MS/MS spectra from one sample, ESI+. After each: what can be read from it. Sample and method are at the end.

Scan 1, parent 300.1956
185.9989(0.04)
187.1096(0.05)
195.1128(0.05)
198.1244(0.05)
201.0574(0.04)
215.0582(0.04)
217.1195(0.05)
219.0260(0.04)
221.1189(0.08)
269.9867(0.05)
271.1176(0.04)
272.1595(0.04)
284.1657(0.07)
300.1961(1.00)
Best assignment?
Tentative composition C19H26NO2+. Eluted at 3.9 min.

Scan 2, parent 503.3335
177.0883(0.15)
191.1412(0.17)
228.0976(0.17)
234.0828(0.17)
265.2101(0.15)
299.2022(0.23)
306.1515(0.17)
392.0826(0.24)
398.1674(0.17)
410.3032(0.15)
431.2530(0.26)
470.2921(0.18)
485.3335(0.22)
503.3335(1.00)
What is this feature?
Tentative composition C30H47O6+. This scan alone may not settle the call. Some main peaks are unassigned, so the spectrum may be mixed. Eluted at 4.0 min.

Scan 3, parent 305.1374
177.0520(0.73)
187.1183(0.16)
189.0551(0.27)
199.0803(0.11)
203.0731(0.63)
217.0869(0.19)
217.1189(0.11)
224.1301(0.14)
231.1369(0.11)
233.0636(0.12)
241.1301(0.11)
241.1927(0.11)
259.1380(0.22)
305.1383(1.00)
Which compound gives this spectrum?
Tentative composition C17H21O5+. Some main peaks are unassigned, so the spectrum may be mixed. Eluted at 4.1 min.

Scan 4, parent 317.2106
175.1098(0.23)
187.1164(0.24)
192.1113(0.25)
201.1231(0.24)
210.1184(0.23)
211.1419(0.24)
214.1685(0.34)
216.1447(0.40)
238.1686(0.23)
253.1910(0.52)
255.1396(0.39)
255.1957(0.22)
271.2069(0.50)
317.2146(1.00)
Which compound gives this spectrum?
Tentative composition C20H29O3+. Eluted at 4.1 min.

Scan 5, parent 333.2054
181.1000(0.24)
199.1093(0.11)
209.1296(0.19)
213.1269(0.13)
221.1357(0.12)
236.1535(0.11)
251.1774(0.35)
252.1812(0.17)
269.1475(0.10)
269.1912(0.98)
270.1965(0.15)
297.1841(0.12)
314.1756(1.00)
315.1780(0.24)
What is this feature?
Likely formula C20H28O4 ([M+H]+, ion C20H29O4+). Eluted at 4.3 min.

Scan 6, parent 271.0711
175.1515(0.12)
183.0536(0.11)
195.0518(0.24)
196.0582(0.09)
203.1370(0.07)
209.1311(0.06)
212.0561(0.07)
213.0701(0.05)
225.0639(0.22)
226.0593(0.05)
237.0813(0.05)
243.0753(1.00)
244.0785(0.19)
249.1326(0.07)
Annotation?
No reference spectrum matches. Formula candidates: C14H11N2O4+ (27% of fragment height). If right, neutral C14H10N2O4, [M+H]+. Precursor loses CO to 243.0753. Eluted at 4.4 min.

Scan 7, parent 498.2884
187.1465(0.16)
199.1471(0.20) <C15H19+>
223.1017(0.11) <C12H17NOS+•>
239.1804(0.12)
251.1766(0.14)
291.2054(0.12)
317.2304(0.11)
319.1880(0.13)
319.2364(0.15)
320.2437(0.11) <C16H34NO5+>
337.2537(1.00) <C24H33O+>
355.2530(0.20)
387.2123(0.11)
495.2954(0.15)
Identity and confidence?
Tentative composition C26H44NO6S+. Likely class: Steroids and steroid derivatives. Eluted at 4.5 min.

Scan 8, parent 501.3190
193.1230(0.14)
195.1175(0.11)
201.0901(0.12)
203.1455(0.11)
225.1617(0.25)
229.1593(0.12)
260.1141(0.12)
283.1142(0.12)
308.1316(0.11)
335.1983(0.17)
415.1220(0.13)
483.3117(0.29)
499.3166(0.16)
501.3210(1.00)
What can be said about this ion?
Tentative composition C30H45O6+. This scan alone may not settle the call. Eluted at 4.5 min.

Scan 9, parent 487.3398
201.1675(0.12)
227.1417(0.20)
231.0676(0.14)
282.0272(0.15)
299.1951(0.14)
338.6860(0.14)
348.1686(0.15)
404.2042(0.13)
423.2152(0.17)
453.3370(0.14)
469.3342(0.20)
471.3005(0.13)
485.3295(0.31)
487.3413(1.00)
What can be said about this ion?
Tentative composition C30H47O5+. This scan alone may not settle the call. Some main peaks are unassigned, so the spectrum may be mixed. Eluted at 4.7 min.

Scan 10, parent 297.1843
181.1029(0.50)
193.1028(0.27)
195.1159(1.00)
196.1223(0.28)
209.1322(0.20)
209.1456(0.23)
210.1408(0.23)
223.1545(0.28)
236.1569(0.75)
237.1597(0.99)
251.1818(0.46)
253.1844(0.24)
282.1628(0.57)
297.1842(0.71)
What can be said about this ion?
Tentative composition C20H25O2+. This ion alone may not settle the call. Eluted at 4.8 min.

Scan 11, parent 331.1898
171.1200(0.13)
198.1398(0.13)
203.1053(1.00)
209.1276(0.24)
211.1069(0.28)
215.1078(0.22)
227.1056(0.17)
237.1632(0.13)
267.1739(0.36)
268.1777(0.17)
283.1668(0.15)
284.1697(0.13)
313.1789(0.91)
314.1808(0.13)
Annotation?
Likely formula C20H26O4 ([M+H]+, ion C20H27O4+). Eluted at 4.9 min.

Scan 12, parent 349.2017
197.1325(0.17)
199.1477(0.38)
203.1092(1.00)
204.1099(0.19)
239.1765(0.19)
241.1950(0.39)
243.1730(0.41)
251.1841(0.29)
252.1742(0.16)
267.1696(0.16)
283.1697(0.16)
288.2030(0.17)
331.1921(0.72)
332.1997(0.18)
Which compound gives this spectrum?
Composition C20H29O5+; not identified further. This scan alone may not settle the call. Eluted at 4.9 min.

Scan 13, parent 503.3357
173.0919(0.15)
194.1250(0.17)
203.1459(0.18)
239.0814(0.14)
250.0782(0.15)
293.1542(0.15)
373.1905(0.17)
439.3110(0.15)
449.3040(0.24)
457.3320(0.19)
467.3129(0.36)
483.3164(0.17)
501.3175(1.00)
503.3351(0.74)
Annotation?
Composition C30H47O6+; not identified further. This scan alone may not settle the call. Eluted at 4.9 min.

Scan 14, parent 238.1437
171.9879(0.04)
178.1228(1.00) <C11H16NO+ loss of C2H4O2>
178.1777(0.03)
179.1252(0.19)
180.1360(0.03)
197.0479(0.03)
212.1153(0.03)
238.1449(0.27) <precursor>
Identity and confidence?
Tentative composition C13H20NO3+. Eluted at 4.9 min.

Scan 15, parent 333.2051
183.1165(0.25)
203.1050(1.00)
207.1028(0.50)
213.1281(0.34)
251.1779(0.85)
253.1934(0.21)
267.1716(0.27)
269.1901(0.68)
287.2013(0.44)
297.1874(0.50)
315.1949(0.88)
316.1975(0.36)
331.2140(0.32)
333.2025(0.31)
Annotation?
Likely formula C20H28O4 ([M+H]+, ion C20H29O4+). Eluted at 4.9 min.

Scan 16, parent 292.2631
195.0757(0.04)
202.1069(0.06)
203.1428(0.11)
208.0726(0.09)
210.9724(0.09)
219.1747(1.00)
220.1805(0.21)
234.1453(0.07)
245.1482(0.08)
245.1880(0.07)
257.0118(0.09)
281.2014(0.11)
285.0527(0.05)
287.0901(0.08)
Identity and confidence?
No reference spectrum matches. Formula candidates: C19H34NO+ (21% of fragment height). Eluted at 4.9 min.

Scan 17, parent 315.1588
171.0789(0.05)
187.0750(1.00) <C12H11O2+>
188.0758(0.15)
199.0740(0.27)
200.0805(0.05)
209.1340(0.11)
212.1164(0.04)
213.0908(0.27) <C14H13O2+>
213.1267(0.06) <C15H17O+>
214.0917(0.04)
226.1352(0.04)
227.1435(0.14) <C16H19O+ loss of C3H4O3>
228.1437(0.04)
269.1925(0.06)
What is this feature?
Likely formula C19H22O4 ([M+H]+, ion C19H23O4+). This scan alone may not settle the call. Eluted at 5.0 min.

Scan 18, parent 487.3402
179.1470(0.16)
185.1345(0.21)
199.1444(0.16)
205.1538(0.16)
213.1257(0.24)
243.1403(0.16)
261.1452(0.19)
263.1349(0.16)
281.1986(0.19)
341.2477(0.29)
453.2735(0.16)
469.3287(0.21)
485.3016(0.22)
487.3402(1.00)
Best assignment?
Composition C30H47O5+; not identified further. This scan alone may not settle the call. Some main peaks are unassigned, so the spectrum may be mixed. Eluted at 5.1 min.

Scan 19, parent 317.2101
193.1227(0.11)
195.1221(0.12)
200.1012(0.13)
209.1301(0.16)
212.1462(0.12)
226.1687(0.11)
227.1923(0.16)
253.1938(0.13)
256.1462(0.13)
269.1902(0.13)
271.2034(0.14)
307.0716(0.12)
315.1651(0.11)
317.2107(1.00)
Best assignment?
Tentative composition C20H29O3+. Eluted at 5.1 min.

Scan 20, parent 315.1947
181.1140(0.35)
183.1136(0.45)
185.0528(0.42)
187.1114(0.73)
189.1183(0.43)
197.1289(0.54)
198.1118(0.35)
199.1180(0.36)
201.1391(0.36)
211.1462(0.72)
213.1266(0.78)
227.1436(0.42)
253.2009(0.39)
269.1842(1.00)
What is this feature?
Composition C20H27O3+; not identified further. Some main peaks are unassigned, so the spectrum may be mixed. Eluted at 5.1 min.

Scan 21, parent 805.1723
315.0851(0.11)
336.1895(0.11)
373.0712(0.10) <C22H13O6+>
432.1879(0.10)
443.2331(0.10)
443.4181(0.13)
453.2314(0.10)
459.2809(0.14)
497.1415(0.11)
506.1172(0.11) <C25H23NaO10+•>
519.1249(1.00) <C26H24NaO10+>
520.1167(0.14)
521.1205(0.17)
802.3458(0.15)
What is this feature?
Tentative composition C41H34NaO16+. This scan alone may not settle the call. Eluted at 5.3 min.

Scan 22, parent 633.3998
217.1579(0.03)
235.1665(0.06)
425.3398(0.11) <C29H45O2+>
426.3438(0.04)
471.3450(1.00) <C30H47O4+>
472.3484(0.35)
473.3555(0.05)
Identity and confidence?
Tentatively CC1(C(=O)OC2OC(CO)C(O)C(O)C2O)CCC2(C)CCC3(C)C(=CC(=O)C4C5(C)CCC(O)C(C)(C)C5CCC43C)C2C1 or a related isomer (C36H56O9, [M+H]+). Likely class: Prenol lipids. Eluted at 5.4 min.
Chance of each structure for C36H56O9 [M+H]+: CC1(C(=O)OC2OC(CO)C(O)C(O)C2O)CCC2(C)CCC3(C)C(=CC(=O)C4C5(C)CCC(O)C(C)(C)C5CCC43C)C2C1 (25%); CC1(C)CCC2(C(=O)OC3OC(CO)C(O)C(O)C3O)CCC3(C)C(=CC(=O)C4C5(C)CCC(O)C(C)(C)C5CCC43C)C2C1 (14%); other (61%)

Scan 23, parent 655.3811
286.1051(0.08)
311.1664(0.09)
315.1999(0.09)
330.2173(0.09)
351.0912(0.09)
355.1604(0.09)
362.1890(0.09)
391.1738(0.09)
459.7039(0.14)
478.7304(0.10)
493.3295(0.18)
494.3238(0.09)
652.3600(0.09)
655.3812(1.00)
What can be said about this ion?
Tentative composition C36H56NaO9+. Eluted at 5.4 min.

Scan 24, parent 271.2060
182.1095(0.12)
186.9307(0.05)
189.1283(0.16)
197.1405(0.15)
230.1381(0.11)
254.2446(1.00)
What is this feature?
Tentative composition C19H27O+. This scan alone may not settle the call. Some main peaks are unassigned, so the spectrum may be mixed. Eluted at 5.4 min.

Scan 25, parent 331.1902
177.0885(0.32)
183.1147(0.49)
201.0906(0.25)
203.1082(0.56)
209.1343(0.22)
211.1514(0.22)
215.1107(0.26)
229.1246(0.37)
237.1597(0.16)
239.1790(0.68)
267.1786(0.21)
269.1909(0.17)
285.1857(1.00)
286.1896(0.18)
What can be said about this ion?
Likely formula C20H26O4 ([M+H]+, ion C20H27O4+). Eluted at 5.4 min.

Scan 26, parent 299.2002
169.1022(0.03)
183.1173(0.06) <C14H15+>
193.1227(0.05) <C12H17O2+>
195.1185(0.03)
197.1319(0.12) <C15H17+>
198.1394(0.04) <C15H18+•>
211.1471(0.06) <C16H19+ loss of C4H8O2>
223.1458(0.04)
238.1716(0.09) <C18H22+•>
239.1793(0.03) <C18H23+ loss of C2H4O2>
253.1939(0.09) <C19H25+ loss of CH2O2>
284.1783(0.22)
285.1789(0.06)
299.2004(1.00) <precursor>
What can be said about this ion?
Composition C20H27O2+; not identified further. This scan alone may not settle the call. Eluted at 5.5 min.

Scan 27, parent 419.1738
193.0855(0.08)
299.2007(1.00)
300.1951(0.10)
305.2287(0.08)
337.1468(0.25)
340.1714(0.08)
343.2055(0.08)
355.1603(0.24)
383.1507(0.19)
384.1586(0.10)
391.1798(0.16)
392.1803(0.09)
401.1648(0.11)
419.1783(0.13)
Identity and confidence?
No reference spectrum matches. No formula scored well. Precursor loses H2O to 401.1648, CO to 391.1798. Eluted at 5.5 min.

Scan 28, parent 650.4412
243.1711(0.08)
253.1917(0.08)
271.1607(0.09)
286.0770(0.09)
297.1869(0.09)
299.2003(1.00) <C20H27O2+>
300.2005(0.17)
304.1203(0.09)
308.0982(0.09)
337.1315(0.08)
393.2616(0.08) <C23H37O5+>
436.0649(0.11)
580.2680(0.11)
602.0364(0.09)
Identity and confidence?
Tentative composition C40H60NO6+. Eluted at 5.5 min.
Chance of each structure for C40H56O6 [M+NH4]+: Persianone, CC1=C(CCc2ccoc2)C2(C)CCCC(C)(C)C2C(=O)C1OC1C(=O)C2C(C)(C)CCCC2(C)C(O)(CCc2ccoc2)C1C (30%); CC(C)c1cc2c(c3c1OC1C4=C(CC5(O)CCCC(C)(C)C5CC4)C(=O)C(=O)C1(C(C)C)O3)CC1(O)CCCC(C)(C)C1CC2 (4%); other (66%)

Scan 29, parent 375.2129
193.0184(0.06)
211.1471(0.07)
237.0359(0.06)
241.0766(0.05)
248.0915(0.07)
271.0885(0.08)
305.1415(0.06)
311.2908(0.06)
316.2283(0.12)
327.1636(0.08)
357.2019(1.00) <C20H30NaO4+ loss of H2O>
358.2032(0.19)
368.3678(0.08)
375.2133(0.84) <precursor>
Which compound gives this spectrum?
Likely formula C20H32O5 ([M+Na]+, ion C20H32NaO5+). This scan alone may not settle the call. Eluted at 5.6 min.
Chance of each structure for C20H32O5 [M+Na]+: Prostaglandin E2, CCCCCC(O)C=CC1C(O)CC(=O)C1CC=CCCCC(=O)O (19%); PGI2, CCCCCC(O)C=CC1C(O)CC2OC(=CCCCC(=O)O)CC21 (11%); PGD2 (LMFA03010004), CCCCCC(O)C=CC1C(=O)CC(O)C1CC=CCCCC(=O)O (8%); Prostaglandin H2, CCCCCC(O)C=CC1C2CC(OO2)C1CC=CCCCC(=O)O (3%); other (59%)

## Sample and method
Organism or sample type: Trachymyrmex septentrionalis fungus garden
MS platform: maXis
Study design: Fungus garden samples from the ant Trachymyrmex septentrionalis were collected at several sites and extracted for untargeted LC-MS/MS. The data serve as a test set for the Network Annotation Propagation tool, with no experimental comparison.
Method: C18 reversed phase, ESI, maXis Q-TOF
Material: fungus garden
Extract: dichloromethane/methanol
Dataset: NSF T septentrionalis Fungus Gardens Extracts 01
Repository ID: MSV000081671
